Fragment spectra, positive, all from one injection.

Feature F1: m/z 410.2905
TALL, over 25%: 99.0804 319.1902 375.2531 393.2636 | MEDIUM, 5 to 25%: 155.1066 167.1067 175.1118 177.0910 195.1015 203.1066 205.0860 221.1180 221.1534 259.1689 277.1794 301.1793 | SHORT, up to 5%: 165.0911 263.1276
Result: Likely formula C23H36O5 ([M+NH4]+, ion C23H40NO5+). Elutes at 11.6 min.
Annotated peaks: 393.2636: C23H37O5+ (NH3 lost); 375.2531: C23H35O4+ (H2O + NH3 lost); 277.1794: C17H25O3+ (C6H15NO2 lost); 221.1534: C14H21O2+ (C9H19NO3 lost); 221.1180: C13H17O3+ (C10H23NO2 lost); 205.0860: C12H13O3+; 203.1066: C13H15O2+; 195.1015: C11H15O3+; 177.0910: C11H13O2+; 175.1118: C12H15O+; 167.1067: C10H15O2+; 165.0911: C10H13O2+; 155.1066: C9H15O2+; 99.0804: C6H11O+

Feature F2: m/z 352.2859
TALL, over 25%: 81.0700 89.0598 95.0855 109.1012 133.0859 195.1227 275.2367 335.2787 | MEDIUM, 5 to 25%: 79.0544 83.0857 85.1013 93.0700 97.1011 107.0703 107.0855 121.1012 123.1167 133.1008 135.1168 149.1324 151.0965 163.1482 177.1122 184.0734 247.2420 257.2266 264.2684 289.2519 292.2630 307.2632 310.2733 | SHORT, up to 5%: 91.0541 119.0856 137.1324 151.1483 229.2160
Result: Tentative composition C21H38NO3+. Elutes at 11.7 min.
Annotated peaks: 310.2733: C19H36NO2+ (C2H2O lost); 307.2632: C20H35O2+ (CH3NO lost); 292.2630: C19H34NO+ (C2H4O2 lost); 289.2519: C20H33O+ (CH5NO2 lost); 275.2367: C19H31O+ (C2H7NO2 lost); 264.2684: C18H34N+ (C3H4O3 lost); 257.2266: C19H29+ (C2H9NO3 lost); 247.2420: C18H31+ (C3H7NO3 lost); 229.2160: C14H29O2+ (C7H9NO lost); 163.1482: C12H19+ (C9H19NO3 lost); 151.1483: C11H19+; 149.1324: C11H17+; 137.1324: C10H17+; 135.1168: C10H15+; 133.1008: C10H13+; 123.1167: C9H15+; 121.1012: C9H13+; 119.0856: C9H11+; 109.1012: C8H13+; 107.0855: C8H11+; 107.0703: C4H11O3+; 97.1011: C7H13+; 95.0855: C7H11+; 93.0700: C7H9+; 91.0541: C7H7+; 85.1013: C6H13+; 83.0857: C6H11+; 81.0700: C6H9+; 79.0544: C6H7+

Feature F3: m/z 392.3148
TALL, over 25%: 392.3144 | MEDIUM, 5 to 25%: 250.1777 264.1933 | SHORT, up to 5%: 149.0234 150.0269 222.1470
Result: Tentative composition C22H43NNaO3+. Elutes at 12.1 min.
Annotated peaks: 392.3144: precursor; 264.1933: C14H27NNaO2+ (C8H16O lost); 250.1777: C13H25NNaO2+ (C9H18O lost); 222.1470: C11H21NNaO2+ (C11H22O lost)

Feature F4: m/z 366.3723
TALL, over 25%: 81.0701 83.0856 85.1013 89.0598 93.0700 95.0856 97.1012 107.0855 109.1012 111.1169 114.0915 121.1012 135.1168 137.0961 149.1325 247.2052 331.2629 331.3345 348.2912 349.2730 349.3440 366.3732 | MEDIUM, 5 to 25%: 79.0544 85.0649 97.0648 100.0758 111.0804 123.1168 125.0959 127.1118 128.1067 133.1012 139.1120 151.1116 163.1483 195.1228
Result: The ion is C24H48NO+. Elutes at 11.8 min.
Annotated peaks: 366.3732: precursor; 331.3345: C24H43+ (H2O + NH3 lost); 163.1483: C12H19+; 151.1116: C10H15O+; 149.1325: C11H17+; 139.1120: C9H15O+; 137.0961: C9H13O+; 135.1168: C10H15+; 133.1012: C10H13+; 128.1067: C7H14NO+; 127.1118: C8H15O+; 125.0959: C8H13O+; 123.1168: C9H15+; 121.1012: C9H13+; 114.0915: C6H12NO+; 111.1169: C8H15+; 111.0804: C7H11O+; 109.1012: C8H13+; 107.0855: C8H11+; 100.0758: C5H10NO+; 97.1012: C7H13+; 97.0648: C6H9O+; 95.0856: C7H11+; 93.0700: C7H9+; 85.1013: C6H13+; 85.0649: C5H9O+; 83.0856: C6H11+; 81.0701: C6H9+; 79.0544: C6H7+

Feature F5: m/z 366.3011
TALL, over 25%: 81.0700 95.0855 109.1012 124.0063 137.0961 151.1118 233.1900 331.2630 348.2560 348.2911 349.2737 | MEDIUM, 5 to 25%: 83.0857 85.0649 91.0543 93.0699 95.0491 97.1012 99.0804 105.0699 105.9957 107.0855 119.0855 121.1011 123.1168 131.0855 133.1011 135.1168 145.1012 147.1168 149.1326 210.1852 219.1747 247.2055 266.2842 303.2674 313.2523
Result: Tentative composition C22H40NO3+. Elutes at 11.6 min.
Annotated peaks: 349.2737: C22H37O3+ (NH3 lost); 348.2911: C22H38NO2+ (H2O lost); 331.2630: C22H35O2+ (H2O + NH3 lost); 313.2523: C22H33O+ (2 H2O + NH3 lost); 303.2674: C21H35O+ (CH5NO2 lost); 266.2842: C18H36N+ (C4H4O3 lost); 247.2055: C17H27O+ (C5H13NO2 lost); 233.1900: C16H25O+ (C6H15NO2 lost); 219.1747: C15H23O+ (C7H17NO2 lost); 210.1852: C13H24NO+ (C9H16O2 lost); 151.1118: C10H15O+; 149.1326: C11H17+; 147.1168: C11H15+; 145.1012: C11H13+; 137.0961: C9H13O+; 135.1168: C10H15+; 133.1011: C10H13+; 131.0855: C10H11+; 123.1168: C9H15+; 121.1011: C9H13+; 119.0855: C9H11+; 109.1012: C8H13+; 107.0855: C8H11+; 105.0699: C8H9+; 99.0804: C6H11O+; 97.1012: C7H13+; 95.0855: C7H11+; 95.0491: C6H7O+; 93.0699: C7H9+; 91.0543: C7H7+; 85.0649: C5H9O+; 83.0857: C6H11+; 81.0700: C6H9+

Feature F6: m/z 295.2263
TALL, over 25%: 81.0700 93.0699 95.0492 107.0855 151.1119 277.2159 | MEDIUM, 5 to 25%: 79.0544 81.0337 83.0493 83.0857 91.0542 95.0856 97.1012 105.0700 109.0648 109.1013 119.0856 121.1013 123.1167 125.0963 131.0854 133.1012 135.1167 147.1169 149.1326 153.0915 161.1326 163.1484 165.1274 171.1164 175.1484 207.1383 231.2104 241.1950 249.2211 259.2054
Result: Likely formula C18H30O3 ([M+H]+, ion C18H31O3+). Elutes at 12.0 min.
Annotated peaks: 277.2159: C18H29O2+ (H2O lost); 259.2054: C18H27O+ (2 H2O lost); 249.2211: C17H29O+ (CH2O2 lost); 241.1950: C18H25+ (3 H2O lost); 231.2104: C17H27+ (CH2O2 + H2O lost); 207.1383: C13H19O2+ (C5H12O lost); 175.1484: C13H19+ (C5H12O3 lost); 165.1274: C11H17O+ (C7H14O2 lost); 163.1484: C12H19+ (C6H12O3 lost); 161.1326: C12H17+ (C6H14O3 lost); 153.0915: C9H13O2+ (C9H18O lost); 151.1119: C10H15O+ (C8H16O2 lost); 149.1326: C11H17+ (C7H14O3 lost); 147.1169: C11H15+ (C7H16O3 lost); 135.1167: C10H15+ (C8H16O3 lost); 133.1012: C10H13+ (C8H18O3 lost); 131.0854: C10H11+ (C8H20O3 lost); 125.0963: C8H13O+ (C10H18O2 lost); 123.1167: C9H15+ (C9H16O3 lost); 121.1013: C9H13+ (C9H18O3 lost); 119.0856: C9H11+ (C9H20O3 lost); 109.1013: C8H13+ (C10H18O3 lost); 109.0648: C7H9O+ (C11H22O2 lost); 107.0855: C8H11+ (C10H20O3 lost); 105.0700: C8H9+ (C10H22O3 lost); 97.1012: C7H13+ (C11H18O3 lost); 95.0856: C7H11+; 95.0492: C6H7O+; 93.0699: C7H9+; 91.0542: C7H7+; 83.0857: C6H11+; 83.0493: C5H7O+; 81.0700: C6H9+; 81.0337: C5H5O+; 79.0544: C6H7+

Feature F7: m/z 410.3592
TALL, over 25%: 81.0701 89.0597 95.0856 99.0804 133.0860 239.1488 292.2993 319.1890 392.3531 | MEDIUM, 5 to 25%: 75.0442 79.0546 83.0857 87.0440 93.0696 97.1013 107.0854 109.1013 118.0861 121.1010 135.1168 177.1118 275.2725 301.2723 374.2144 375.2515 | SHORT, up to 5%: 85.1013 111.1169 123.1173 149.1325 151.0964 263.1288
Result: Small ions: 135.1168 C10H15+, 133.0860 C6H13O3+, 121.1010 C9H13+, 118.0861 C5H12NO2+, 109.1013 C8H13+, 107.0854 C8H11+, 97.1013 C7H13+, 95.0856 C7H11+, 93.0696 C7H9+, 89.0597 C4H9O2+, 87.0440 C4H7O2+, 83.0857 C6H11+, 81.0701 C6H9+, 79.0546 C6H7+, 75.0442 C3H7O2+. Possible markers: 133.0860 (polyethylene glycol unit), 89.0597 (polyethylene glycol unit). No formula scored well. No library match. Elutes at 12.0 min.

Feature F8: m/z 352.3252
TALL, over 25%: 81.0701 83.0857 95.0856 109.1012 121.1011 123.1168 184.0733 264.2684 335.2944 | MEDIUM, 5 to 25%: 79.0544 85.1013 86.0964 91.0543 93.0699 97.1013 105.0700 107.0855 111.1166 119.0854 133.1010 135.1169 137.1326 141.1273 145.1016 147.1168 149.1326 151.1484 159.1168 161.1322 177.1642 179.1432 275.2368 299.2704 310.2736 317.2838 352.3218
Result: Small ions: 151.1484 C11H19+, 149.1326 C11H17+, 147.1168 C11H15+, 145.1016 C11H13+, 137.1326 C10H17+, 135.1169 C10H15+, 133.1010 C10H13+, 123.1168 C9H15+, 121.1011 C9H13+, 119.0854 C9H11+, 111.1166 C8H15+, 109.1012 C8H13+, 107.0855 C8H11+, 105.0700 C8H9+, 97.1013 C7H13+, 95.0856 C7H11+, 93.0699 C7H9+, 91.0543 C7H7+, 86.0964 C5H12N+, 85.1013 C6H13+, 83.0857 C6H11+, 81.0701 C6H9+, 79.0544 C6H7+. No formula scored well. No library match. Elutes at 11.9 min.

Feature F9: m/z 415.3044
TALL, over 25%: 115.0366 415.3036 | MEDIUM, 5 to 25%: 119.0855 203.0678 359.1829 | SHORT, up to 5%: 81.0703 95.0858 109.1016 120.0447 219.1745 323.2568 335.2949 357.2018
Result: Small ions: 119.0855 C9H11+, 109.1016 C8H13+, 95.0858 C7H11+, 81.0703 C6H9+. No formula scored well. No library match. Elutes at 11.9 min.

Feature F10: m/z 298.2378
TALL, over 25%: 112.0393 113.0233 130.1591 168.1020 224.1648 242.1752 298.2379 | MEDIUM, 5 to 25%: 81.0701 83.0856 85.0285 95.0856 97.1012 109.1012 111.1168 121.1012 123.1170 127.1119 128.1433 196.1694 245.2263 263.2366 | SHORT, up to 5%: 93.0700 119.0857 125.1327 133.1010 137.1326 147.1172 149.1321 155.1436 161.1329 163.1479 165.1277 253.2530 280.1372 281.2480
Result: Likely formula C17H31NO3 ([M+H]+, ion C17H32NO3+). Class: Fatty Acyls. Elutes at 12.0 min.
Annotated peaks: 298.2379: precursor; 242.1752: C13H24NO3+ (C4H8 lost); 224.1648: C13H22NO2+ (C4H10O lost); 196.1694: C12H22NO+ (C5H10O2 lost); 168.1020: C9H14NO2+ (C8H18O lost); 165.1277: C11H17O+ (C6H15NO2 lost); 163.1479: C12H19+ (C5H13NO3 lost); 161.1329: C12H17+ (C5H15NO3 lost); 155.1436: C10H19O+ (C7H13NO2 lost); 149.1321: C11H17+ (C6H15NO3 lost); 147.1172: C11H15+ (C6H17NO3 lost); 137.1326: C10H17+ (C7H15NO3 lost); 133.1010: C10H13+ (C7H19NO3 lost); 130.1591: C8H20N+ (C9H12O3 lost); 128.1433: C8H18N+ (C9H14O3 lost); 127.1119: C8H15O+ (C9H17NO2 lost); 125.1327: C9H17+ (C8H15NO3 lost); 123.1170: C9H15+ (C8H17NO3 lost); 121.1012: C9H13+ (C8H19NO3 lost); 119.0857: C9H11+ (C8H21NO3 lost); 113.0233: C5H5O3+ (C12H27N lost); 112.0393: C5H6NO2+ (C12H26O lost); 111.1168: C8H15+ (C9H17NO3 lost); 109.1012: C8H13+ (C9H19NO3 lost); 97.1012: C7H13+; 95.0856: C7H11+; 93.0700: C7H9+; 85.0285: C4H5O2+; 83.0856: C6H11+; 81.0701: C6H9+

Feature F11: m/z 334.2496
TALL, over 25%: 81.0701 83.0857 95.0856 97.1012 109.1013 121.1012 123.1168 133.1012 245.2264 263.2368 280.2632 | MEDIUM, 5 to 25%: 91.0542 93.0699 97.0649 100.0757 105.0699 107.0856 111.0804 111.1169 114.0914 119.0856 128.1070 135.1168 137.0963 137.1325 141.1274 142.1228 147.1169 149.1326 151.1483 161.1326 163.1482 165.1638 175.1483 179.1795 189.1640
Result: Small ions: 165.1638 C12H21+, 163.1482 C12H19+, 161.1326 C12H17+, 151.1483 C11H19+, 149.1326 C11H17+, 147.1169 C11H15+, 142.1228 C8H16NO+, 137.1325 C10H17+, 137.0963 C9H13O+, 135.1168 C10H15+, 133.1012 C10H13+, 123.1168 C9H15+, 121.1012 C9H13+, 119.0856 C9H11+, 114.0914 C6H12NO+, 111.1169 C8H15+, 109.1013 C8H13+, 107.0856 C8H11+, 105.0699 C8H9+, 97.1012 C7H13+, 97.0649 C6H9O+, 95.0856 C7H11+, 93.0699 C7H9+, 91.0542 C7H7+, 83.0857 C6H11+, 81.0701 C6H9+. No formula scored well. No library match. Elutes at 12.0 min.

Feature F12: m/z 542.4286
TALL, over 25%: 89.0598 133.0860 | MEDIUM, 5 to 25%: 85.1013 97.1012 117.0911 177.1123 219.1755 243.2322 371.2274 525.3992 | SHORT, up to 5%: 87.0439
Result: [M+NH4]+ of C27H56O9; a weak lead is CCCCCCCCCCCOCCOCCOCCOCCOCCOCCOCCOCCO or something close to it. Elutes at 12.1 min.
Candidates for C27H56O9 [M+NH4]+, with the chance of each: CCCCCCCCCCCOCCOCCOCCOCCOCCOCCOCCOCCO (0.51); not listed (0.49)
Annotated peaks: 525.3992: C27H57O9+ (NH3 lost); 371.2274: C16H35O9+ (C11H25N lost); 243.2322: C15H31O2+; 219.1755: C15H23O+; 177.1123: C8H17O4+; 133.0860: C6H13O3+; 117.0911: C6H13O2+; 97.1012: C7H13+; 89.0598: C4H9O2+; 87.0439: C4H7O2+; 85.1013: C6H13+

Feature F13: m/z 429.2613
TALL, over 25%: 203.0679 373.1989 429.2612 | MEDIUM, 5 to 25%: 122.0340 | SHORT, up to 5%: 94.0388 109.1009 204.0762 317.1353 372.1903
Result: Tentative composition C24H38NaO5+. Elutes at 12.0 min.
Annotated peaks: 429.2612: precursor; 373.1989: C20H30NaO5+ (C4H8 lost); 372.1903: C20H29NaO5+•; 317.1353: C16H22NaO5+ (C8H16 lost); 203.0679: C10H12NaO3+; 109.1009: C8H13+

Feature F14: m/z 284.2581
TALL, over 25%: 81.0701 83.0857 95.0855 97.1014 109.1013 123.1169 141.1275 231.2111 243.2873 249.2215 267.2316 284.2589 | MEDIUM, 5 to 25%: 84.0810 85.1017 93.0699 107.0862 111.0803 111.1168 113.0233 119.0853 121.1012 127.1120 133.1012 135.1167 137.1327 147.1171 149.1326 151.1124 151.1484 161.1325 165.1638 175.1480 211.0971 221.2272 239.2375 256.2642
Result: Tentative composition C17H34NO2+. Elutes at 11.7 min.
Annotated peaks: 284.2589: precursor; 267.2316: C17H31O2+ (NH3 lost); 256.2642: C16H34NO+ (CO lost); 249.2215: C17H29O+ (H2O + NH3 lost); 239.2375: C16H31O+ (CH3NO lost); 231.2111: C17H27+ (2 H2O + NH3 lost); 221.2272: C16H29+ (CH5NO2 lost); 165.1638: C12H21+ (C5H13NO2 lost); 151.1484: C11H19+ (C6H15NO2 lost); 151.1124: C10H15O+ (C7H19NO lost); 149.1326: C11H17+ (C6H17NO2 lost); 147.1171: C11H15+ (C6H19NO2 lost); 141.1275: C9H17O+ (C8H17NO lost); 137.1327: C10H17+ (C7H17NO2 lost); 135.1167: C10H15+ (C7H19NO2 lost); 133.1012: C10H13+ (C7H21NO2 lost); 127.1120: C8H15O+ (C9H19NO lost); 123.1169: C9H15+ (C8H19NO2 lost); 121.1012: C9H13+ (C8H21NO2 lost); 119.0853: C9H11+ (C8H23NO2 lost); 111.1168: C8H15+ (C9H19NO2 lost); 111.0803: C7H11O+ (C10H23NO lost); 109.1013: C8H13+ (C9H21NO2 lost); 107.0862: C8H11+ (C9H23NO2 lost); 97.1014: C7H13+ (C10H21NO2 lost); 95.0855: C7H11+ (C10H23NO2 lost); 93.0699: C7H9+ (C10H25NO2 lost); 85.1017: C6H13+ (C11H21NO2 lost); 84.0810: C5H10N+; 83.0857: C6H11+; 81.0701: C6H9+

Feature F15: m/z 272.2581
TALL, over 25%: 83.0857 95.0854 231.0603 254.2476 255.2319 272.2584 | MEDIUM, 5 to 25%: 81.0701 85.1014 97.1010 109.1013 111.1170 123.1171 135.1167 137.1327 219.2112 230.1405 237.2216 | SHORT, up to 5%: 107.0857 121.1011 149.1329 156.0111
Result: [M+H]+ of C16H33NO2; a weak lead is Myristoyl Ethanolamide, CCCCCCCCCCCCCC(=O)NCCO or something close to it. Class: Organonitrogen compounds. Elutes at 12.0 min.
Candidates for C16H33NO2 [M+H]+, with the chance of each: Myristoyl Ethanolamide, CCCCCCCCCCCCCC(=O)NCCO (0.62); N-(3-hydroxypropyl)tridecanamide, CCCCCCCCCCCCC(=O)NCCCO (0.08); not listed (0.30)
Annotated peaks: 272.2584: precursor; 255.2319: C16H31O2+ (NH3 lost); 254.2476: C16H32NO+ (H2O lost); 237.2216: C16H29O+ (H2O + NH3 lost); 219.2112: C16H27+ (2 H2O + NH3 lost); 149.1329: C11H17+ (C5H17NO2 lost); 137.1327: C10H17+ (C6H17NO2 lost); 135.1167: C10H15+ (C6H19NO2 lost); 123.1171: C9H15+ (C7H19NO2 lost); 121.1011: C9H13+ (C7H21NO2 lost); 111.1170: C8H15+ (C8H19NO2 lost); 109.1013: C8H13+ (C8H21NO2 lost); 107.0857: C8H11+ (C8H23NO2 lost); 97.1010: C7H13+ (C9H21NO2 lost); 95.0854: C7H11+ (C9H23NO2 lost); 85.1014: C6H13+ (C10H21NO2 lost); 83.0857: C6H11+ (C10H23NO2 lost); 81.0701: C6H9+ (C10H25NO2 lost)

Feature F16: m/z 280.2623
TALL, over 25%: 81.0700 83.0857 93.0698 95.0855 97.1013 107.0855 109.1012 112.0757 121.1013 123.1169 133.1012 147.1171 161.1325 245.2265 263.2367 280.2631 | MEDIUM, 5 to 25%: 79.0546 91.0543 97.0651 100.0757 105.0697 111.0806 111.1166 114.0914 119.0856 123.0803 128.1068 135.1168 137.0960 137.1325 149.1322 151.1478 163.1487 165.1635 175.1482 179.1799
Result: Likely the lipid FA 18:2 amide (C18H33NO, [M+H]+). Elutes at 11.8 min.
Annotated peaks: 280.2631: precursor; 263.2367: C18H31O+ (NH3 lost); 245.2265: C18H29+ (H2O + NH3 lost); 179.1799: C13H23+ (C5H11NO lost); 165.1635: C12H21+ (C6H13NO lost); 163.1487: C12H19+ (C6H15NO lost); 151.1478: C11H19+ (C7H15NO lost); 149.1322: C11H17+ (C7H17NO lost); 147.1171: C11H15+ (C7H19NO lost); 137.1325: C10H17+ (C8H17NO lost); 137.0960: C9H13O+ (C9H21N lost); 135.1168: C10H15+ (C8H19NO lost); 133.1012: C10H13+ (C8H21NO lost); 128.1068: C7H14NO+ (C11H20 lost); 123.1169: C9H15+ (C9H19NO lost); 123.0803: C8H11O+ (C10H23N lost); 121.1013: C9H13+ (C9H21NO lost); 119.0856: C9H11+ (C9H23NO lost); 114.0914: C6H12NO+ (C12H22 lost); 112.0757: C6H10NO+ (C12H24 lost); 111.1166: C8H15+ (C10H19NO lost); 111.0806: C7H11O+ (C11H23N lost); 109.1012: C8H13+ (C10H21NO lost); 107.0855: C8H11+ (C10H23NO lost); 105.0697: C8H9+ (C10H25NO lost); 100.0757: C5H10NO+ (C13H24 lost); 97.1013: C7H13+ (C11H21NO lost); 97.0651: C6H9O+ (C12H25N lost); 95.0855: C7H11+ (C11H23NO lost); 93.0698: C7H9+ (C11H25NO lost); 91.0543: C7H7+ (C11H27NO lost); 83.0857: C6H11+ (C12H23NO lost); 81.0700: C6H9+ (C12H25NO lost); 79.0546: C6H7+
